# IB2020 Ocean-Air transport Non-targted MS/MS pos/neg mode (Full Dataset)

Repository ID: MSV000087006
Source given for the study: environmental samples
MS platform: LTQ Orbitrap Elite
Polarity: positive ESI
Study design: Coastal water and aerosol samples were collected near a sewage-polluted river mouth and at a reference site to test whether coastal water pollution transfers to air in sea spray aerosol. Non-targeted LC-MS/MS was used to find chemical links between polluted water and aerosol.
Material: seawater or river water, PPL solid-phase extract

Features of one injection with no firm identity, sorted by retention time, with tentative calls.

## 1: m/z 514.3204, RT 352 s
89.0589,18 = C4H9O2+;
109.0638,6 = C7H9O+;
109.1002,7 = C8H13+;
114.0901,6;
117.0537,6 = C5H9O3+;
126.0903,13;
127.1106,8 = C8H15O+;
129.0897,8 = C7H13O2+;
131.0690,5 = C6H11O3+;
133.0849,19 = C6H13O3+;
177.1102,6 = C8H17O4+;
184.0717,8;
201.1104,8 = C10H17O4+;
210.1474,19 = C12H20NO2+;
215.1263,100 = C11H19O4+;
224.1262,6 = C12H18NO3+;
242.1737,8 = C13H24NO3+;
256.1519,7 = C13H22NO4+;
259.1518,16 = C13H23O5+;
303.1785,18;
347.2021,6;
496.2082,10
Annotation: Likely formula C23H44O11 ([M+NH4]+, ion C23H48NO11+). Confidence 0.76.
Ranked candidates for C23H44O11 [M+NH4]+: O=C(O)CCCCCCCC(=O)OCCOCCOCCOCCOCCOCCOCCO (in silico) 0.07 | O=C(CCCCCCCC(=O)OCCOCCOCCOCCO)OCCOCCOCCO (in silico) 0.03 | something else 0.90

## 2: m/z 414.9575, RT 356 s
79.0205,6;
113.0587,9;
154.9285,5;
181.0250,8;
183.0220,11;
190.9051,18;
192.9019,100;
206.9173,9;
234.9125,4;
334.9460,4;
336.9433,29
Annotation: Likely inorganic or metal-containing ion. Confidence 0.80.

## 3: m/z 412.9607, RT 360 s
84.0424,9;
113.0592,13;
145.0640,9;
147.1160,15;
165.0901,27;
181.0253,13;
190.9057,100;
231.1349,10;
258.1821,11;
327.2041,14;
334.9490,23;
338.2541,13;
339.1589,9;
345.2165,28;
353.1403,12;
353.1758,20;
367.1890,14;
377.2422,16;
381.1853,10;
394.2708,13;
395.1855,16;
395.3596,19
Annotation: Likely inorganic or metal-containing ion. This scan alone may not settle the call. Confidence 0.78.

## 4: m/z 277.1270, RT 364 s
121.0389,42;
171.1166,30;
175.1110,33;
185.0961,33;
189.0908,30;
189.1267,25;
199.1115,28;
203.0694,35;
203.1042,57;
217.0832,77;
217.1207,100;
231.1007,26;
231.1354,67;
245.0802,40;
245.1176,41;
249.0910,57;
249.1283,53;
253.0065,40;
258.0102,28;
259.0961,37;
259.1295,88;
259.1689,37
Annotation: Ion formula probably C12H21O7+. This scan alone may not settle the call.

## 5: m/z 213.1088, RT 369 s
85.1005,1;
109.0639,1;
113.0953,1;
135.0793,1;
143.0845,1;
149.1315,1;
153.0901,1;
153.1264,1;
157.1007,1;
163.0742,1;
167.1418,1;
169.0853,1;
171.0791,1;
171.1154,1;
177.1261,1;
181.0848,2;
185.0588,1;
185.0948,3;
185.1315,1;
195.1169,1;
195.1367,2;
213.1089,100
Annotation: The ion is C9H18NaO4+. Another ion of the same compound would help confirm this.

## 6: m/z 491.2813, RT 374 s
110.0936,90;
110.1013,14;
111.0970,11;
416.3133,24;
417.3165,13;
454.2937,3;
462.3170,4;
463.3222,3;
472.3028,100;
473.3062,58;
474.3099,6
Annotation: Ion formula probably C24H43O10+. This scan alone may not settle the call. Much of the strong signal is not assigned to this ion.

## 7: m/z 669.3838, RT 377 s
89.0588,4;
108.0797,4 = C7H10N+;
126.0903,6 = C7H12NO+;
150.0901,7 = C9H12NO+;
167.0685,4;
178.0851,18 = C10H12NO2+;
182.1163,100 = C10H16NO2+;
184.0711,4;
205.1200,4;
210.1113,28 = C11H16NO3+;
275.1743,22 = C16H23N2O2+;
293.1826,4;
303.1678,63 = C17H23N2O3+;
307.1989,27 = C17H27N2O3+;
317.1467,4;
335.1943,60 = C18H27N2O4+;
341.3198,3;
480.2429,4;
496.2715,3;
512.2709,13 = C28H38N3O6+
Annotation: Ion formula probably C36H53N4O8+. Confidence 0.84.

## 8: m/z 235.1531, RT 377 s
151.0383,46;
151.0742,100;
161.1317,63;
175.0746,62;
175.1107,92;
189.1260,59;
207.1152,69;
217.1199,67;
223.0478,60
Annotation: Ion formula probably C11H23O5+. This scan alone may not settle the call.

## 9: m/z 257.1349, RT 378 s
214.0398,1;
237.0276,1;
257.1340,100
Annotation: Ion formula probably C11H22NaO5+. Another ion of the same compound would help confirm this.

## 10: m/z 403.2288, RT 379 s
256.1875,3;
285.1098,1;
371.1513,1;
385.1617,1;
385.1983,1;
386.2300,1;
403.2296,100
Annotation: Ion formula probably C18H36NaO8+. This scan alone may not settle the call.

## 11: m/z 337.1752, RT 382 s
97.0275,9 = C5H5O2+;
129.0538,4 = C6H9O3+;
151.0744,13 = C9H11O2+;
180.0644,7 = C9H10NO3+;
189.1263,3;
191.1419,3;
207.1366,6 = C13H19O2+;
235.1314,59 = C14H19O3+;
236.1345,5;
277.1531,66 = C15H21N2O3+;
278.1570,6;
305.1473,100 = C16H21N2O4+;
305.1718,7;
306.1512,9;
319.1885,3
Annotation: Ion formula probably C17H25N2O5+. This scan alone may not settle the call. Confidence 0.75.

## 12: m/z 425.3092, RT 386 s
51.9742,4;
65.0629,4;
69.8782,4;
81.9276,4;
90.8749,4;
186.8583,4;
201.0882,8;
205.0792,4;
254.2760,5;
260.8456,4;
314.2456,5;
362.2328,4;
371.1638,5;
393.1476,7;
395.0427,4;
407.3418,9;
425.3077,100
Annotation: The ion is C21H45O8+. This scan alone may not settle the call.

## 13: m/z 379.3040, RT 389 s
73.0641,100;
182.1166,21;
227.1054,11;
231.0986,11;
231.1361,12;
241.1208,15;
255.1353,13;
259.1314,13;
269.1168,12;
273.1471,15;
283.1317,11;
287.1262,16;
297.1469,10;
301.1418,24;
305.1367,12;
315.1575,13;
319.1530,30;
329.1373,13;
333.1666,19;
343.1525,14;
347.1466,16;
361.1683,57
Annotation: By mass alone: 73.0641 C4H9O+. Formula: undetermined. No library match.

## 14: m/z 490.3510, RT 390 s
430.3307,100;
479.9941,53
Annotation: The ion is C29H48NO5+. This scan alone may not settle the call.

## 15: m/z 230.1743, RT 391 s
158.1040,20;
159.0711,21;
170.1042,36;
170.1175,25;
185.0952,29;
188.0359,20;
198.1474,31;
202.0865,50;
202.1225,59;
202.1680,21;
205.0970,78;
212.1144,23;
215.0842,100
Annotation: Likely formula C12H23NO3 ([M+H]+, ion C12H24NO3+).

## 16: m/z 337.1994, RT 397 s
97.0277,10 = C5H5O2+;
151.0742,21 = C9H11O2+;
173.0955,8 = C12H13O+;
203.1059,8 = C13H15O2+;
208.0944,11;
217.1208,10 = C14H17O2+;
227.1054,8;
231.1010,9;
231.1361,11 = C15H19O2+;
235.1309,65 = C14H19O3+;
236.0988,9;
241.1215,7 = C16H17O2+;
245.1147,11;
259.1297,17;
273.1457,8;
277.1453,11;
287.1266,11;
305.1407,10;
305.1741,13;
319.1588,13;
319.1977,9;
337.1980,100 = C19H29O5+ precursor
Annotation: Likely formula C19H28O5 ([M+H]+, ion C19H29O5+). This scan alone may not settle the call. Confidence 0.81.

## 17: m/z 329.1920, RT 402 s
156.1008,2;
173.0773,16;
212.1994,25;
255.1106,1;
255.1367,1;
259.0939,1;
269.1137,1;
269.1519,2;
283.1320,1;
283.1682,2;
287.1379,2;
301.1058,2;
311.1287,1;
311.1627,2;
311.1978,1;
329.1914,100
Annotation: Ion formula probably C15H30NaO6+. This scan alone may not settle the call.

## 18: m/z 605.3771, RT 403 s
156.1008,100 = C8H14NO2+;
587.3723,5;
605.3774,95 = C33H53N2O8+ precursor
Annotation: Ion formula probably C33H53N2O8+. This scan alone may not settle the call. Confidence 0.79.

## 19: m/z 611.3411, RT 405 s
150.0904,18 = C9H12NO+;
168.1008,100 = C9H14NO2+;
275.1737,48 = C16H23N2O2+;
293.1841,67 = C16H25N2O3+
Annotation: The ion is C33H47N4O7+. Class: Tetrapyrroles and derivatives. This scan alone may not settle the call. Confidence 0.96.

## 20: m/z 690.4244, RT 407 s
87.0436,7 = C4H7O2+;
89.0588,25 = C4H9O2+;
115.0747,5 = C6H11O2+;
117.0537,9 = C5H9O3+;
126.0909,5;
133.0849,25 = C6H13O3+;
135.1164,5 = C10H15+;
145.0864,7;
177.1117,5 = C8H17O4+;
184.0723,12 = C9H12O4+•;
194.1172,7 = C11H16NO2+;
197.1524,16 = C12H21O2+;
201.1111,5 = C10H17O4+;
215.1263,100 = C11H19O4+;
215.1628,33 = C12H23O3+;
229.1431,6;
284.1125,4;
308.1111,5 = C15H18NO6+;
407.1790,7;
408.1815,9;
439.2038,7;
440.2047,10
Annotation: Likely formula C31H60O15 ([M+NH4]+, ion C31H64NO15+). This scan alone may not settle the call. Confidence 0.93.
Ranked candidates for C31H60O15 [M+NH4]+: COC(=O)CCCCCCC(=O)OCCOCCOCCOCCOCCOCCOCCOCCOCCOCCOCCO (in silico) 0.15 | something else 0.85

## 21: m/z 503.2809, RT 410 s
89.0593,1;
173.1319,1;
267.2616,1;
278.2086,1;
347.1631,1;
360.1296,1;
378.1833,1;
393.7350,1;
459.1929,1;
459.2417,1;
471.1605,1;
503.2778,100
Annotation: Ion formula probably C23H44NaO10+. Another ion of the same compound would help confirm this.

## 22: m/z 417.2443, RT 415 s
91.0534,1;
117.0537,1;
261.1292,24 = C10H22NaO6+;
262.1327,2;
285.1464,2;
331.1527,2;
345.2228,1 = C16H34NaO6+;
399.1774,2;
417.2428,100 = C19H38NaO8+ precursor
Annotation: Likely formula C19H38O8 ([M+Na]+, ion C19H38NaO8+). Confidence 0.88.
